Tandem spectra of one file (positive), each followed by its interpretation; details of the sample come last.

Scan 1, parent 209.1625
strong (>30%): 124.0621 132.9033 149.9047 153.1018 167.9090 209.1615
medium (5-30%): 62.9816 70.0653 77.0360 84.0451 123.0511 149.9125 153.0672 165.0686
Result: By mass alone: 70.0653 C4H8N+. Retention 20.9 min.

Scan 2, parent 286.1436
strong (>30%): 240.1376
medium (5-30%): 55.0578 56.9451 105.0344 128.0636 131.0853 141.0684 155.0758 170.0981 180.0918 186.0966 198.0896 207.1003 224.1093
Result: Mass differences fit CH2O2 to 240.1376. C17H20NO3+; most likely C17H19NO3 as [M+H]+. No structure assigned. This scan alone may not settle the call. (p = 0.80). Retention 20.8 min.

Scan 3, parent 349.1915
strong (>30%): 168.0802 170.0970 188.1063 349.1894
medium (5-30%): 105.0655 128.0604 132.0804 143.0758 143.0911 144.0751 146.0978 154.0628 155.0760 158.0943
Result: C22H25N2O2+; most likely C22H24N2O2 as [M+H]+. No structure assigned. Class: Indoles and derivatives. (p = 0.81). Retention 21.5 min.
Structure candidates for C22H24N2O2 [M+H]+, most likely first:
  Cc1ccc(OCC(=O)NC2CCc3c([nH]c4ccccc34)C2)c(C)c1 (0.05)
  CCc1ccccc1OCC(=O)N1CCc2[nH]c3ccccc3c2CC1 (0.04)
  CCc1ccccc1OCC(=O)NC1CCc2c([nH]c3ccccc23)C1 (0.04)
  Cc1cccc(OCC(=O)NC2CCc3c([nH]c4ccccc34)C2)c1C (0.04)
  Cc1ccc(OCC(=O)NC2CCc3c([nH]c4ccccc34)C2)cc1C (0.03)
  other (0.80)

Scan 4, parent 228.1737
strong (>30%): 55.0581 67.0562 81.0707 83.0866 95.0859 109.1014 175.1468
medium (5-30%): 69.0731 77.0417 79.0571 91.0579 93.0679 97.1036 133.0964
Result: By mass alone: 109.1014 C8H13+, 95.0859 C7H11+, 81.0707 C6H9+. Retention 21.5 min.

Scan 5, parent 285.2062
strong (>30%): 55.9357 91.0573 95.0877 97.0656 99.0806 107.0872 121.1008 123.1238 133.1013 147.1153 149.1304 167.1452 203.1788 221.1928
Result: Tentative composition C16H29O4+. Some main peaks are unassigned, so the spectrum may be mixed. Retention 21.1 min.

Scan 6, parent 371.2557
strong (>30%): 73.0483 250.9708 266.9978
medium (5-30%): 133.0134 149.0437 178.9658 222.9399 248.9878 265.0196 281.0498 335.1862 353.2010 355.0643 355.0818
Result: Likely siloxane background ion. (p = 0.95). Retention 21.6 min.

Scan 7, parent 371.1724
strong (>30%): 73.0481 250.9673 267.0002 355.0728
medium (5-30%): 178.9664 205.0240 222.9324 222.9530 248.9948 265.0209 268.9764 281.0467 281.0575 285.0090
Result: Likely siloxane background ion. (p = 0.95). Retention 21.5 min.

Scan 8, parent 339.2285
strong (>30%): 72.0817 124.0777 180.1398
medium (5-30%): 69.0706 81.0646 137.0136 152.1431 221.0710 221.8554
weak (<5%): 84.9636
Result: Tentative composition C18H31N2O4+. (p = 0.57). Retention 21.5 min.

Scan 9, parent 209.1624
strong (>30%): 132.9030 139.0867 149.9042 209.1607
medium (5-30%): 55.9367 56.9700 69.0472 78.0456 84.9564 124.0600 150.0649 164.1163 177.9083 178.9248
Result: Unknown. Retention 21.3 min.

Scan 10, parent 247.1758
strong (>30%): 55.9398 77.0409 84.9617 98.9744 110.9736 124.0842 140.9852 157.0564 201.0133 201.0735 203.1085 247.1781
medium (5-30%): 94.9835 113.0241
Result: Unassigned. Retention 21.5 min.

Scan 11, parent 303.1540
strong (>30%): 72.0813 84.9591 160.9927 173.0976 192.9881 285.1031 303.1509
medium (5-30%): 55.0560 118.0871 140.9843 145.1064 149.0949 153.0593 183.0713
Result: By mass alone: 118.0871 C5H12NO2+, 72.0813 C4H10N+. Retention 21.0 min.

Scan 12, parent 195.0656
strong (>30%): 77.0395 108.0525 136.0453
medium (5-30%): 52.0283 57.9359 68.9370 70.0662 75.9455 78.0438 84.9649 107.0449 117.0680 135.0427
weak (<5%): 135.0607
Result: By mass alone: 77.0395 C6H5+. Retention 20.8 min.

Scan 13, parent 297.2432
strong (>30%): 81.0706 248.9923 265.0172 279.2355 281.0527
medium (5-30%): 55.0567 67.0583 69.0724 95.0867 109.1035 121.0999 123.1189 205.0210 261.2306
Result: By mass alone: 95.0867 C7H11+, 81.0706 C6H9+. Retention 21.6 min.

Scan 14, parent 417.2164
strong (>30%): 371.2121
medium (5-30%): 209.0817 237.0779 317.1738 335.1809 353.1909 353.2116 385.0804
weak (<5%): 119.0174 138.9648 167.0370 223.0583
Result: Mass differences fit CH2O2 to 371.2121. Ranked ion formulas (unconfirmed): C18H33N4O5S+, score 0.14. Retention 20.9 min.

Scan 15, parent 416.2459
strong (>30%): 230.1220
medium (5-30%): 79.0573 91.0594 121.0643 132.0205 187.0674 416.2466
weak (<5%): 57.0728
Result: Ranked ion formulas (unconfirmed): C21H38NO5S+, score 0.35. Retention 21.3 min.

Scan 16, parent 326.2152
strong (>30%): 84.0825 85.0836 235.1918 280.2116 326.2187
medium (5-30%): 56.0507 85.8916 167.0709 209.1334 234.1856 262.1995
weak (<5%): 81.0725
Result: Mass differences fit CH2O2 to 280.2116, CH2O2 + H2O to 262.1995. By mass alone: 56.0507 C3H6N+. Retention 20.8 min.

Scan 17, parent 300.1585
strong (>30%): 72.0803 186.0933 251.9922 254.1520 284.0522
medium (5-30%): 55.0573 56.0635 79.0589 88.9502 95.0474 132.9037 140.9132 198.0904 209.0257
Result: Tentative composition C18H22NO3+. Some main peaks are unassigned, so the spectrum may be mixed. Retention 20.6 min.

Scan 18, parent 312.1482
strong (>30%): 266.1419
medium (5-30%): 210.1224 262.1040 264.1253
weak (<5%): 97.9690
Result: Ranked ion formulas (unconfirmed): C18H19FN3O+, score 0.21; C12H26NO6S+, score 0.10. Retention 21.6 min.

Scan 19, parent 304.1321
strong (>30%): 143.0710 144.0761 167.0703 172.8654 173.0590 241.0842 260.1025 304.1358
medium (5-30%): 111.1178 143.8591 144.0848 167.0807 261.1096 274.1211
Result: Mass differences fit CH2O to 274.1211. By mass alone: 144.0761 C5H10N3O2+, 143.0710 C7H11O3+, 111.1178 C8H15+. Retention 20.7 min.

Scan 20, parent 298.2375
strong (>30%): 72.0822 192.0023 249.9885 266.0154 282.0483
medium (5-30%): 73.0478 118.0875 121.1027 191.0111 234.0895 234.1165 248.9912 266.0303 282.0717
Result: C17H32NO3+; most likely C17H31NO3 as [M+H]+. No structure assigned. Some main peaks are unassigned, so the spectrum may be mixed. Retention 20.5 min.

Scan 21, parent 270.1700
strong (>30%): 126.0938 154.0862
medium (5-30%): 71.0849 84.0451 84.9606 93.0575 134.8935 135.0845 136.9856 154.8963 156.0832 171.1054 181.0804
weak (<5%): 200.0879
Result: C14H24NO4+; most likely C14H23NO4 as [M+H]+. No structure assigned. (p = 0.72). Retention 21.3 min.

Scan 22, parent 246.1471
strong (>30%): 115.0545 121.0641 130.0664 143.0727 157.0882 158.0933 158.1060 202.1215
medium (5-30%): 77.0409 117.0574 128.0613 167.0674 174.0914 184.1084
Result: By mass alone: 115.0545 C9H7+. Retention 20.6 min.

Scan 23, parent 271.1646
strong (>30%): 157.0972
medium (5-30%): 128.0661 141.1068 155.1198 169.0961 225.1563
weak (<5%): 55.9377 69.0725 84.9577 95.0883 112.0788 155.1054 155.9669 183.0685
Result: Ranked ion formulas (unconfirmed): C13H23N2O4+, score 0.23. Retention 20.6 min.

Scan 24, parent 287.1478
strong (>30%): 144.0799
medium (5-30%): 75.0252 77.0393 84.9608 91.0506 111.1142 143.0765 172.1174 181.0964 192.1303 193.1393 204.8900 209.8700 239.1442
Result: Possibly a dimer of the ion at 144.0799. Mass differences fit CH4S to 239.1442. By mass alone: 77.0393 C6H5+. Retention 21.0 min.

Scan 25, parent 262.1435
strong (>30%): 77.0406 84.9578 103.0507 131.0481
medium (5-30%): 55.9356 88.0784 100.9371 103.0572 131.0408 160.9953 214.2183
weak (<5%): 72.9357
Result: Composition C15H20NO3+; not identified further. Some main peaks are unassigned, so the spectrum may be mixed. Retention 21.2 min.

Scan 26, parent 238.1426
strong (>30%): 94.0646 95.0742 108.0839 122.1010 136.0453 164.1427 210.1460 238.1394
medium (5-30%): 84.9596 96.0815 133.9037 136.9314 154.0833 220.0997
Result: Mass differences fit C2H2O3 to 164.1427. By mass alone: 96.0815 C6H10N+. Retention 20.7 min.

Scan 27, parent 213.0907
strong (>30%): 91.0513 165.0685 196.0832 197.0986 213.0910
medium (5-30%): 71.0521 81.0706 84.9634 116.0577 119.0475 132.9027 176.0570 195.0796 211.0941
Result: Mass differences fit H2O to 195.0796. C14H13O2+; most likely C14H12O2 as [M+H]+. No structure assigned. Some main peaks are unassigned, so the spectrum may be mixed. Retention 21.0 min.

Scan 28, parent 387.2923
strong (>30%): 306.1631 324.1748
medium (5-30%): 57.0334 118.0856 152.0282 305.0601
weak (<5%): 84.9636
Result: By mass alone: 118.0856 C5H12NO2+, 57.0334 C3H5O+. Retention 21.5 min.

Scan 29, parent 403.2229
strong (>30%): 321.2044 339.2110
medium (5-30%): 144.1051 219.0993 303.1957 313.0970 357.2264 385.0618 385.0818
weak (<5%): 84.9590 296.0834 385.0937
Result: Ranked ion formulas (unconfirmed): C20H36O6P+, score 0.18. Retention 20.7 min.

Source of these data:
Source given for the study: vinegar
Instrument: Agilent 5977B,  TripleTOF5600
Material: commercial vinegar
Data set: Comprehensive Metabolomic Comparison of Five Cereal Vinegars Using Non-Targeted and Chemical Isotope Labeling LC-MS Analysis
